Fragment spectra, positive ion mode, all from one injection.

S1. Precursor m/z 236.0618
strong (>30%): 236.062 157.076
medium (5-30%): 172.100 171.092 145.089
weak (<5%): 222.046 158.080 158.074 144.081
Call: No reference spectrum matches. No formula scored well. Fragments with one fitting formula: 157.076 C10H9N2+. RT = 13.6 min

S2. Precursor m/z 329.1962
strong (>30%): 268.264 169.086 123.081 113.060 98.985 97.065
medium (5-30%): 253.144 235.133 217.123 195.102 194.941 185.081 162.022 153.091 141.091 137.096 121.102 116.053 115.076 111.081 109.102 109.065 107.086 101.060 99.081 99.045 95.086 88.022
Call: Ion formula probably C17H29O6+. RT = 13.6 min.
Peak assignments: 253.144 C14H21O4+ (loss of C3H8O2); 235.133 C14H19O3+ (loss of C3H10O3); 217.123 C14H17O2+; 195.102 C11H15O3+; 185.081 C9H13O4+; 169.086 C9H13O3+; 153.091 C9H13O2+; 141.091 C8H13O2+; 137.096 C9H13O+; 123.081 C8H11O+; 121.102 C9H13+; 115.076 C6H11O2+; 113.060 C6H9O2+; 111.081 C7H11O+; 109.102 C8H13+; 109.065 C7H9O+; 107.086 C8H11+; 101.060 C5H9O2+; 99.081 C6H11O+; 99.045 C5H7O2+; 97.065 C6H9O+; 95.086 C7H11+

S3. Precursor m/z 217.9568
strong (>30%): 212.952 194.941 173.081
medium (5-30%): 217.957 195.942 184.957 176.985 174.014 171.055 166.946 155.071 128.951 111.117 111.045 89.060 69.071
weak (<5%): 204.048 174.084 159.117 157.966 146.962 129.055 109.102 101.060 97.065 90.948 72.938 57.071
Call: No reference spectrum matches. No formula scored well. RT = 13.6 min

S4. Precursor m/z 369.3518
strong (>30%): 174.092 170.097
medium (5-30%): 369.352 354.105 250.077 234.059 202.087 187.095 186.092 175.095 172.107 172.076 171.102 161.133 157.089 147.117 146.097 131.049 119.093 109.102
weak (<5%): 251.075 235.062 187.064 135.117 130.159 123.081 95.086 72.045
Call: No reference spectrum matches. No formula scored well. Fragments with one fitting formula: 161.133 C12H17+, 146.097 C10H12N+, 109.102 C8H13+. RT = 13.6 min

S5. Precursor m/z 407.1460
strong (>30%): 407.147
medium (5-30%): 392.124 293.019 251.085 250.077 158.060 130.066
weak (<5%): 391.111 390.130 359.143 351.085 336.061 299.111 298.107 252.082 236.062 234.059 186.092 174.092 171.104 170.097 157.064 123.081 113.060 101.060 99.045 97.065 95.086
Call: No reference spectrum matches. Formula candidates: C20H27N2O3S2+, score 0.55. Top candidate: [M+H]+ of C20H26N2O3S2. If C20H27N2O3S2+: assigned ions: 351.085 C16H19N2O3S2+, 299.111 C18H19O2S+, 251.085 C12H15N2O2S+, 234.059 C12H12NO2S+, 186.092 C12H12NO+, 158.060 C10H8NO+, 130.066 C9H8N+, 123.081 C8H11O+, 113.060 C6H9O2+, 101.060 C5H9O2+, 99.045 C5H7O2+, 97.065 C6H9O+, 95.086 C7H11+. Mass differences fit C4H8 to 351.085. RT = 13.6 min

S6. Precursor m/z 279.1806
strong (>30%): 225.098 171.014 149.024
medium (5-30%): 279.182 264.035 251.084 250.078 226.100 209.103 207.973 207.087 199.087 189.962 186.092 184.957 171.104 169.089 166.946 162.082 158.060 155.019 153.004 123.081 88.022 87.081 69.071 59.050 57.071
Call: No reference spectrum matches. No formula scored well. Fragments with one fitting formula: 87.081 C5H11O+, 69.071 C5H9+, 59.050 C3H7O+, 57.071 C4H9+. RT = 13.6 min

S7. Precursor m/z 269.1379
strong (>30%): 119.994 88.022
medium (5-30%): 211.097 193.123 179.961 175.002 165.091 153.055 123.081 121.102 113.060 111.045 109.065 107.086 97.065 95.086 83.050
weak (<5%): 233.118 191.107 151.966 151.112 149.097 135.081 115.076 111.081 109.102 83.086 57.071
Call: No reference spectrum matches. No formula scored well. Mass differences fit C6H10O4 to 123.081. Fragments with one fitting formula: 123.081 C8H11O+, 121.102 C9H13+, 113.060 C6H9O2+, 111.045 C6H7O2+, 109.065 C7H9O+, 107.086 C8H11+, 97.065 C6H9O+, 95.086 C7H11+, 83.050 C5H7O+. RT = 13.6 min

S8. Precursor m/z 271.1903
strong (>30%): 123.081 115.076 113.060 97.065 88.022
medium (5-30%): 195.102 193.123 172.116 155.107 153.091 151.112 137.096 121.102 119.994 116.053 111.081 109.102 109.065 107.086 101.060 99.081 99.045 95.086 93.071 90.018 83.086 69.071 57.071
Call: Likely formula C15H26O4 ([M+H]+, ion C15H27O4+). RT = 13.6 min.
Peak assignments: 193.123 C12H17O2+ (loss of C3H10O2); 155.107 C9H15O2+; 153.091 C9H13O2+; 151.112 C10H15O+; 137.096 C9H13O+; 123.081 C8H11O+; 121.102 C9H13+; 115.076 C6H11O2+; 113.060 C6H9O2+; 111.081 C7H11O+; 109.102 C8H13+; 109.065 C7H9O+; 107.086 C8H11+; 101.060 C5H9O2+; 99.081 C6H11O+; 99.045 C5H7O2+; 97.065 C6H9O+; 95.086 C7H11+; 93.071 C7H9+; 83.086 C6H11+; 69.071 C5H9+; 57.071 C4H9+

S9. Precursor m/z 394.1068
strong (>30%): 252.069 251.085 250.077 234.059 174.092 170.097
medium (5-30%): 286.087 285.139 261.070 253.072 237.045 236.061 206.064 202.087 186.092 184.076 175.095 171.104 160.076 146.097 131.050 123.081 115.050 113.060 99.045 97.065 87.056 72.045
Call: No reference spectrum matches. No formula scored well. Fragments with one fitting formula: 146.097 C10H12N+, 123.081 C8H11O+, 115.050 C4H7N2O2+, 113.060 C6H9O2+, 99.045 C5H7O2+, 97.065 C6H9O+, 87.056 C3H7N2O+, 72.045 C3H6NO+. RT = 13.6 min

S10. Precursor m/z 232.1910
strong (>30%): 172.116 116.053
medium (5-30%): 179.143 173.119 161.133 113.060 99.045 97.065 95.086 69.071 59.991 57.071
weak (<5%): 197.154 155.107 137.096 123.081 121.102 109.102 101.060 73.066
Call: Ion formula probably C12H26NO3+. This spectrum alone may not be enough to confirm it. Much of the strong signal is not assigned to this ion. RT = 13.6 min

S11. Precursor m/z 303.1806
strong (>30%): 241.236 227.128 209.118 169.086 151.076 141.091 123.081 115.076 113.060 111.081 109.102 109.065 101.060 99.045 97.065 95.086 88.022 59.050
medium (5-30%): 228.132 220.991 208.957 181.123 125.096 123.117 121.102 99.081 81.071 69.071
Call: Ion formula probably C15H27O6+. RT = 13.6 min.
Peak assignments: 227.128 C12H19O4+ (loss of C3H8O2); 209.118 C12H17O3+ (loss of C3H10O3); 181.123 C11H17O2+; 169.086 C9H13O3+; 151.076 C9H11O2+; 141.091 C8H13O2+; 125.096 C8H13O+; 123.117 C9H15+; 123.081 C8H11O+; 121.102 C9H13+; 115.076 C6H11O2+; 113.060 C6H9O2+; 111.081 C7H11O+; 109.102 C8H13+; 109.065 C7H9O+; 101.060 C5H9O2+; 99.081 C6H11O+; 99.045 C5H7O2+; 97.065 C6H9O+; 95.086 C7H11+; 81.071 C6H9+; 69.071 C5H9+; 59.050 C3H7O+

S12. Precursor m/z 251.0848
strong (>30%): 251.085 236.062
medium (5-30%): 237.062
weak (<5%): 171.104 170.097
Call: Likely Dansylamide, CN(C)c1cccc2c(S(N)(=O)=O)cccc12 (C12H14N2O2S, [M+H]+). RT = 13.7 min.
Structure candidates for C12H14N2O2S [M+H]+, most likely first: 0.78 Dansylamide, CN(C)c1cccc2c(S(N)(=O)=O)cccc12; 0.22 something else
Peak assignments: 251.085 precursor; 236.062 C11H12N2O2S+•

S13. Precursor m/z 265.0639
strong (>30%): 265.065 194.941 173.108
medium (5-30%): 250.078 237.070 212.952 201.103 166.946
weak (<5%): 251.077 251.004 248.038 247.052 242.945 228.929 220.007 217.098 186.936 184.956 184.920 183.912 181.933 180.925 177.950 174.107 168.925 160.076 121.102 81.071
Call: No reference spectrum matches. No formula scored well. Mass differences fit CO to 237.070, C2H7N to 220.007. Fragments with one fitting formula: 173.108 C11H13N2+, 121.102 C9H13+, 81.071 C6H9+. RT = 13.7 min

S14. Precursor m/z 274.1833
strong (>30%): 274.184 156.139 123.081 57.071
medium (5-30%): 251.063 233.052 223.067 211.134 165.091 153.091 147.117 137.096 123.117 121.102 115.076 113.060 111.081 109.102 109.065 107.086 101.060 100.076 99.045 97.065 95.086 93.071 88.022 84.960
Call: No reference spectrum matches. Formula candidates: C14H28NO2S+, score 0.75. Top candidate: [M+H]+ of C14H27NO2S. If C14H28NO2S+: main product ions: 156.139 C9H18NO+, 153.091 C9H13O2+, 147.117 C11H15+, 137.096 C9H13O+, 123.117 C9H15+, 123.081 C8H11O+, 121.102 C9H13+, 115.076 C6H11O2+, 113.060 C6H9O2+, 111.081 C7H11O+, 109.102 C8H13+, 109.065 C7H9O+, 107.086 C8H11+, 101.060 C5H9O2+, 100.076 C5H10NO+, 99.045 C5H7O2+, 97.065 C6H9O+, 95.086 C7H11+, 93.071 C7H9+, 88.022 C3H6NS+, 57.071 C4H9+. RT = 13.7 min

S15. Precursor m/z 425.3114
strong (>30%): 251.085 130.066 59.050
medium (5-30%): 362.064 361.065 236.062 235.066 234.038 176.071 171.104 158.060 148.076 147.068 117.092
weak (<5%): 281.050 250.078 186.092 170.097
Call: Ion formula probably C21H45O8+. Much of the strong signal is not assigned to this ion. RT = 13.7 min

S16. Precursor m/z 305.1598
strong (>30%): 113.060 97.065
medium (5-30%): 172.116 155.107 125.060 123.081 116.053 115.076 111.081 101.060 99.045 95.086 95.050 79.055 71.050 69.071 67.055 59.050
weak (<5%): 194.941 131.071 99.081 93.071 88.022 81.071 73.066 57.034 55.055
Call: Ion formula probably C14H25O7+. RT = 13.7 min.
Peak assignments: 155.107 C9H15O2+; 131.071 C6H11O3+; 125.060 C7H9O2+; 123.081 C8H11O+; 115.076 C6H11O2+; 113.060 C6H9O2+; 111.081 C7H11O+; 101.060 C5H9O2+; 99.045 C5H7O2+; 97.065 C6H9O+; 95.086 C7H11+; 95.050 C6H7O+; 79.055 C6H7+; 73.066 C4H9O+; 71.050 C4H7O+; 69.071 C5H9+; 67.055 C5H7+; 59.050 C3H7O+; 57.034 C3H5O+

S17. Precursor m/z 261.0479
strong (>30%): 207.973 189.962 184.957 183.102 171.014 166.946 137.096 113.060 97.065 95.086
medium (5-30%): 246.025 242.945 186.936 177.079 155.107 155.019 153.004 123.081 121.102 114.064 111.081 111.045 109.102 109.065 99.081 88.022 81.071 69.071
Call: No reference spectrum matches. No formula scored well. Fragments with one fitting formula: 113.060 C6H9O2+, 111.045 C6H7O2+, 109.065 C7H9O+, 97.065 C6H9O+, 81.071 C6H9+. RT = 13.7 min

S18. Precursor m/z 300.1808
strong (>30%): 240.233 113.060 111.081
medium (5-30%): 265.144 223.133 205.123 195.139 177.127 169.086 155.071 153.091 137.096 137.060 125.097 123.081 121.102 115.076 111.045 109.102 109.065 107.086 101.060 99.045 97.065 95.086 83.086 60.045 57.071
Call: Likely formula C15H22O5 ([M+NH4]+, ion C15H26NO5+). RT = 13.7 min.
Peak assignments: 265.144 C15H21O4+ (loss of H2O + NH3); 223.133 C13H19O3+ (loss of C2H7NO2); 205.123 C13H17O2+ (loss of C2H9NO3); 195.139 C12H19O2+; 177.127 C12H17O+; 169.086 C9H13O3+; 155.071 C8H11O3+; 153.091 C9H13O2+; 137.096 C9H13O+; 137.060 C8H9O2+; 125.097 C8H13O+; 123.081 C8H11O+; 121.102 C9H13+; 115.076 C6H11O2+; 113.060 C6H9O2+; 111.081 C7H11O+; 111.045 C6H7O2+; 109.102 C8H13+; 109.065 C7H9O+; 107.086 C8H11+; 101.060 C5H9O2+; 99.045 C5H7O2+; 97.065 C6H9O+; 95.086 C7H11+; 83.086 C6H11+; 57.071 C4H9+

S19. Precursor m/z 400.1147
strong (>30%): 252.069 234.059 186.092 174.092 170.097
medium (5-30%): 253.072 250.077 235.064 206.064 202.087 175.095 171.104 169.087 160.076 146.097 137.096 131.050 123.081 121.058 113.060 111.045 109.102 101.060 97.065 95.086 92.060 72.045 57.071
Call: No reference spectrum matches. No formula scored well. Fragments with one fitting formula: 146.097 C10H12N+, 123.081 C8H11O+, 113.060 C6H9O2+, 111.045 C6H7O2+, 109.102 C8H13+, 101.060 C5H9O2+, 97.065 C6H9O+, 95.086 C7H11+, 72.045 C3H6NO+, 57.071 C4H9+. RT = 13.7 min

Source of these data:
Source given for the study: environmental samples
Material: fracking fluid
Method: amino acid targeted analysis
Data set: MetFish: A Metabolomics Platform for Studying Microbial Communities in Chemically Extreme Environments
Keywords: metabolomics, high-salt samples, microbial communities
